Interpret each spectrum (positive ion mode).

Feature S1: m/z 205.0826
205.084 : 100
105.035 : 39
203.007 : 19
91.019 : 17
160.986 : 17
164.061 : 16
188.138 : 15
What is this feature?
Composition C10H14NaO3+; not identified further. Another ion of the same compound would help confirm this. tR 112 s.

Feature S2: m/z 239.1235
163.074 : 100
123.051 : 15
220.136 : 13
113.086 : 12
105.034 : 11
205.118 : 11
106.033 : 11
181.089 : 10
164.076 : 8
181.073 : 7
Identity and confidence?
Best ion formula, uncertain: C11H20NaO4+. A better scan would help confirm this. Estimated probability 0.72. tR 63 s.
Peak formulas, by exact mass: 105.034 C7H5O+

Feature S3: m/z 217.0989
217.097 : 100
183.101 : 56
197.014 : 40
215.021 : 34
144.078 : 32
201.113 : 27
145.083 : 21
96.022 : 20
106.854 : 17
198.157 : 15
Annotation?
Composition C12H13N2O2+; not identified further. A better scan would help confirm this. Some main peaks are unassigned, so the spectrum may be mixed. tR 112 s.

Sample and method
Organism: Homo sapiens
Acquired on: maXis
Extract: 80% methanol
Material: skin swab
Method: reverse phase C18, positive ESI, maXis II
Treatment: decomposition of donor body outdoors
Clinical group: deceased
Dataset: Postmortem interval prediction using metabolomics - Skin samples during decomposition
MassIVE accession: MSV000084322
